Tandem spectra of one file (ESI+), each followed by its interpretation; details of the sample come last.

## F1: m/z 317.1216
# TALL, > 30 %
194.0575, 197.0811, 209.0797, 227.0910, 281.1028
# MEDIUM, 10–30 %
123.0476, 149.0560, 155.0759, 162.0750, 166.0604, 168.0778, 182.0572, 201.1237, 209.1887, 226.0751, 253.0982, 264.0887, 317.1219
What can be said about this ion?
Tentative composition C14H21O8+. Possibly formed in the source. tR 2.3 min.
Fragment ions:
  197.0811 = C10H13O4+
  209.0797 = C11H13O4+
  227.0910 = C11H15O5+ (loss of C3H6O3)
  281.1028 = C14H17O6+ (loss of 2 H2O)
  317.1219 = precursor

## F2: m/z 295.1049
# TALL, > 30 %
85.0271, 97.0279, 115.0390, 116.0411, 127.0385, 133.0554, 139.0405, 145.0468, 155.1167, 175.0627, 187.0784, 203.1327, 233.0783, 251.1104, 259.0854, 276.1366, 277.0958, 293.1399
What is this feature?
Losses from the precursor: H2O to 277.0958, 2 H2O to 259.0854. Low-mass fragments fit 115.0390 C5H7O3+. tR 2.6 min.

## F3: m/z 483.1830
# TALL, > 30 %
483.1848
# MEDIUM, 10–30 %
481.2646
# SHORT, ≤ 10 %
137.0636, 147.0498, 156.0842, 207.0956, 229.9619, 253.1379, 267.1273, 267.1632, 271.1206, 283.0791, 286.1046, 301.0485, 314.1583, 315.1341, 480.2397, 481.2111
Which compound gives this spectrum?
Composition C21H32NaO11+; not identified further. This ion alone may not settle the call. tR 2.6 min.

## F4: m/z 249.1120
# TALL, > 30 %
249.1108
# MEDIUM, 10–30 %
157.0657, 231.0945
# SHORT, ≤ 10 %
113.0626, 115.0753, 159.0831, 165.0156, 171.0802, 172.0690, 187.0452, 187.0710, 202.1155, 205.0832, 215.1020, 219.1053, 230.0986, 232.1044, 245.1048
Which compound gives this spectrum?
Composition C14H17O4+; not identified further. This scan alone may not settle the call. tR 2.5 min.

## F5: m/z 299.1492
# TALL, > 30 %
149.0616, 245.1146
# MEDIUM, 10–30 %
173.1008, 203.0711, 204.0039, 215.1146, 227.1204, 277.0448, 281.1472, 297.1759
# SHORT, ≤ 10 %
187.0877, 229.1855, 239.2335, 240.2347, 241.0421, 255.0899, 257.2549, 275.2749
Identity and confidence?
Tentative composition C15H23O6+. This scan alone may not settle the call. tR 2.6 min.

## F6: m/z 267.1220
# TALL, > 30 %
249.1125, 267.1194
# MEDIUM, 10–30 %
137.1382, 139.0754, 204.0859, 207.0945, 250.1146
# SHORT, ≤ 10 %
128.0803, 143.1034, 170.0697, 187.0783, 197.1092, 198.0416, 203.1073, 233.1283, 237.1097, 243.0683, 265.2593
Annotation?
Tentative composition C14H19O5+. tR 2.4 min.
Fragment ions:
  139.0754 = C8H11O2+
  203.1073 = C13H15O2+ (loss of CH2O2 + H2O)
  249.1125 = C14H17O4+ (loss of H2O)
  267.1194 = precursor
Structure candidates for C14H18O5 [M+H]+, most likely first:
  0.14 3-(1-hydroxybutyl)-5,7-dimethoxy-3H-2-benzofuran-1-one, CCCC(O)C1OC(=O)c2c(OC)cc(OC)cc21
  0.03 CCC(O)C1OC(=O)c2c(OC)cc(OC)c(C)c21
  0.83 something else

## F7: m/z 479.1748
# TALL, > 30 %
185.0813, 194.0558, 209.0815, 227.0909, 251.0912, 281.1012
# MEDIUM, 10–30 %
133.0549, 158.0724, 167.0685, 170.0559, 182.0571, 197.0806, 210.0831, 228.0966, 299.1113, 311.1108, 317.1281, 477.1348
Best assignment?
[M+H]+ of C20H30O13; probably Kelampayoside A, COc1cc(OC2OC(COC3OCC(O)(CO)C3O)C(O)C(O)C2O)cc(OC)c1OC or a near isomer. Likely class: Organooxygen compounds. tR 2.3 min.
Fragment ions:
  185.0813 = C9H13O4+
  197.0806 = C10H13O4+
  209.0815 = C11H13O4+
  227.0909 = C11H15O5+
  251.0912 = C13H15O5+
  281.1012 = C14H17O6+
  299.1113 = C14H19O7+
  311.1108 = C15H19O7+
Structure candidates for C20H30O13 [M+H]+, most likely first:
  0.23 Kelampayoside A, COc1cc(OC2OC(COC3OCC(O)(CO)C3O)C(O)C(O)C2O)cc(OC)c1OC
  0.03 COc1cc(OC2OC(COC3OCC(O)C(O)C3O)C(O)C(O)C2O)cc(OC)c1OC
  0.74 something else

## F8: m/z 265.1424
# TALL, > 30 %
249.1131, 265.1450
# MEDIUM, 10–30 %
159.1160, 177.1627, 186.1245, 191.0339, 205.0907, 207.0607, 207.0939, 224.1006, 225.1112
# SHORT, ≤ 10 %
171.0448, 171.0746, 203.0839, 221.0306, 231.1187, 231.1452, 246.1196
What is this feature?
Tentative composition C15H21O4+. This scan alone may not settle the call. tR 2.5 min.
Fragment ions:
  159.1160 = C12H15+
  177.1627 = C13H21+ (loss of C2O4)
  225.1112 = C12H17O4+ (loss of C3H4)
  249.1131 = C14H17O4+ (loss of CH4)
  265.1450 = precursor

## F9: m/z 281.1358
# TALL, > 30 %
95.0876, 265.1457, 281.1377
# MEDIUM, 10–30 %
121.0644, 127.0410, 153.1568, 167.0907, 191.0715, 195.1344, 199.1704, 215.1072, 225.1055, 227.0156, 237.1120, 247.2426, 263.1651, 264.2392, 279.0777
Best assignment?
Tentative composition C15H21O5+. This scan alone may not settle the call. tR 2.5 min.

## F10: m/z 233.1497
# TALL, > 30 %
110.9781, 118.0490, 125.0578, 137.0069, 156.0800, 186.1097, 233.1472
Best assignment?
Tentative composition C10H21N2O4+. This scan alone may not settle the call. tR 2.2 min.

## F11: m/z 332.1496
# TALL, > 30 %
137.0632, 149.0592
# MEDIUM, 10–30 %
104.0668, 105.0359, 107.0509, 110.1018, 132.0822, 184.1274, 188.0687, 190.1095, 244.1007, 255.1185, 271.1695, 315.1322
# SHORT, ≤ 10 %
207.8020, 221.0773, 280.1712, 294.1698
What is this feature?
Composition C18H22NO5+; not identified further. tR 2.3 min.

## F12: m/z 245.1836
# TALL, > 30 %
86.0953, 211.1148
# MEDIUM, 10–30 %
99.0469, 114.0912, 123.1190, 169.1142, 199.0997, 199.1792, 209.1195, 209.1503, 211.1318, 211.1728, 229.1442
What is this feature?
Losses from the precursor: CH2O2 to 199.1792. Low-mass fragments fit 86.0953 C5H12N+. Commonly read as 86.0953 (leucine or isoleucine immonium), though other structures fit. tR 2.2 min.

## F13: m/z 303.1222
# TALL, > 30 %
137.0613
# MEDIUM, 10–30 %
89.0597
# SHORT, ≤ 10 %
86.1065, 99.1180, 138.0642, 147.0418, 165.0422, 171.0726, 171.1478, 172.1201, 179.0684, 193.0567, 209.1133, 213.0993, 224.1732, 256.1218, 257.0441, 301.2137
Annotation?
Composition C17H19O5+; not identified further. This scan alone may not settle the call. Much of the strong signal is not assigned to this ion. tR 2.2 min.

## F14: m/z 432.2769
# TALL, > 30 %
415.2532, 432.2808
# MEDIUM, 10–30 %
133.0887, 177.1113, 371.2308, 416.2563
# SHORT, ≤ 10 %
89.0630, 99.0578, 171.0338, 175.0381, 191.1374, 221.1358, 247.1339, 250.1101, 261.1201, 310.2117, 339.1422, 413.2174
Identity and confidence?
Tentative composition C18H42NO10+. The call may need more than this one scan. tR 2.6 min.
Fragment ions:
  175.0381 = C10H7O3+
  177.1113 = C8H17O4+
  415.2532 = C18H39O10+ (loss of NH3)
  432.2808 = precursor
Structure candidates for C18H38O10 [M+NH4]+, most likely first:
  0.48 Nonaethylene glycol, OCCOCCOCCOCCOCCOCCOCCOCCOCCO
  0.52 something else

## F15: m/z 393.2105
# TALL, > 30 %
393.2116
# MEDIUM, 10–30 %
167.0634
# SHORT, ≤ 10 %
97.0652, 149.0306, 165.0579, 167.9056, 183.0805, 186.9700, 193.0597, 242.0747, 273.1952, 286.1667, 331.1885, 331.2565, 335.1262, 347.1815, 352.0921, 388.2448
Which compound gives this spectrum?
Composition C16H34NaO9+; not identified further. This ion alone may not settle the call. tR 2.4 min.

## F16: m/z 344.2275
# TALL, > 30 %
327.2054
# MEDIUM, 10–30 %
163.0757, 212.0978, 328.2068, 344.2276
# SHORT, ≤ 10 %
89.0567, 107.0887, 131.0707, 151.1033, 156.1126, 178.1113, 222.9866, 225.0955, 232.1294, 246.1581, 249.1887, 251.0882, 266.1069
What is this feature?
Tentative composition C14H34NO8+. This scan alone may not settle the call. tR 2.3 min.

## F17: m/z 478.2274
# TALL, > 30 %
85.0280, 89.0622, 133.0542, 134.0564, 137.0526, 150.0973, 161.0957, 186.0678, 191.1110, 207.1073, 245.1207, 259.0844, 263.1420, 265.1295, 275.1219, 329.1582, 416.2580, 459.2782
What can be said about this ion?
Composition C21H36NO11+; not identified further. This scan alone may not settle the call. tR 2.6 min.

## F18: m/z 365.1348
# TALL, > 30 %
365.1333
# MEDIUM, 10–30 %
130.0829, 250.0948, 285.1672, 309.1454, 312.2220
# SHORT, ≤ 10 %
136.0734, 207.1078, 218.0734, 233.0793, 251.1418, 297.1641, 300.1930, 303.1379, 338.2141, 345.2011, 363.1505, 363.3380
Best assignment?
Tentative composition C20H22NaO5+. This ion alone may not settle the call. tR 2.4 min.

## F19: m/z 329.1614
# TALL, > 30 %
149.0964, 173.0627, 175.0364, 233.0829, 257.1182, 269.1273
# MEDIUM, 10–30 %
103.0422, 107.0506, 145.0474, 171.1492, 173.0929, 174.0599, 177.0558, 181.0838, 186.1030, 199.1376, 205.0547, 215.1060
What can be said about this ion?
Composition C16H25O7+; not identified further. This scan alone may not settle the call. Much of the strong signal is not assigned to this ion. tR 2.6 min.

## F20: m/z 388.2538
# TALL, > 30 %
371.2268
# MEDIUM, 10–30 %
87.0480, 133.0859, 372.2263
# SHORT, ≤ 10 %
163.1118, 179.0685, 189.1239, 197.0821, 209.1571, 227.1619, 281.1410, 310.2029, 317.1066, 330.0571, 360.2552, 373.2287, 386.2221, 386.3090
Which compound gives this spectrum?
[M+NH4]+ of C16H34O9, probably Octaethylene glycol, OCCOCCOCCOCCOCCOCCOCCOCCO. This scan alone may not settle the call. tR 2.5 min.
Fragment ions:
  133.0859 = C6H13O3+ (*CCOCCOCCO)
  163.1118 = C11H15O+
  179.0685 = C10H11O3+
  197.0821 = C10H13O4+
  227.1619 = C13H23O3+
  371.2268 = C16H35O9+ (loss of NH3)
Structure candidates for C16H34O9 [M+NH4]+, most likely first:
  0.85 Octaethylene glycol, OCCOCCOCCOCCOCCOCCOCCOCCO
  0.15 something else

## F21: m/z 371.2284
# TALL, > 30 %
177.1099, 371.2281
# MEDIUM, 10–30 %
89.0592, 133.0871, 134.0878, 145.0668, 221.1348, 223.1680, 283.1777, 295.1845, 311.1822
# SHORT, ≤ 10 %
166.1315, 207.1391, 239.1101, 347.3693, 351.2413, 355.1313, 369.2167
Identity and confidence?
Tentative composition C16H35O9+. This scan alone may not settle the call. tR 2.5 min.

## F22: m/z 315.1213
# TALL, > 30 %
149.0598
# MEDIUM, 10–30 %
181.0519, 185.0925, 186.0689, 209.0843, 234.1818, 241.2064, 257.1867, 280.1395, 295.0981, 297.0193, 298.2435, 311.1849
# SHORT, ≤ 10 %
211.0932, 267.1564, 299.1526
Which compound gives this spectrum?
Tentative composition C18H19O5+. This scan alone may not settle the call. tR 2.5 min.

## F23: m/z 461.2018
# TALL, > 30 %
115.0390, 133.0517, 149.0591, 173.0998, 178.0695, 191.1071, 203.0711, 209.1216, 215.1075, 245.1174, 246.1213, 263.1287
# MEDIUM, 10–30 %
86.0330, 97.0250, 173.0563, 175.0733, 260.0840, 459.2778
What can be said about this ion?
[M+H]+ of C21H32O11; a weak lead is CC(CCc1ccc(O)cc1)OC1OC(COC2OCC(O)(CO)C2O)C(O)C(O)C1O or something close to it. Much of the strong signal is not assigned to this ion. tR 2.6 min.

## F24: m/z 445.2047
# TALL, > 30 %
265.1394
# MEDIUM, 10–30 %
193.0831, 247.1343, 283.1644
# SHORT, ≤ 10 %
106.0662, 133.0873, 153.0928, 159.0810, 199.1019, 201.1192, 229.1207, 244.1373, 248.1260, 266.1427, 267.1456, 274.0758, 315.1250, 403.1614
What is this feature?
Composition C21H33O10+; not identified further. This scan alone may not settle the call. Much of the strong signal is not assigned to this ion. tR 2.5 min.

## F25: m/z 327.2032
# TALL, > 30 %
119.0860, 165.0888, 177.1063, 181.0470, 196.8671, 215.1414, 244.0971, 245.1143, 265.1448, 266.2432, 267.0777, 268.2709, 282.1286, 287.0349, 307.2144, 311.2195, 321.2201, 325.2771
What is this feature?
Composition C14H31O8+; not identified further. This scan alone may not settle the call. tR 2.3 min.

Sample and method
Source: Homo sapiens
Acquired on: maXis
Study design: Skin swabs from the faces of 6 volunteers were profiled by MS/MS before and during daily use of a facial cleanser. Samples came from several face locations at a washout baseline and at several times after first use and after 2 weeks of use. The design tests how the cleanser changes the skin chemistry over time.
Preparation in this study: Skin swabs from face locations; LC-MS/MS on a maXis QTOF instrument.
Treatment: Colgate facial cleanser
Time: day 1, 24 hours after first use
Material: facial skin swab
Project: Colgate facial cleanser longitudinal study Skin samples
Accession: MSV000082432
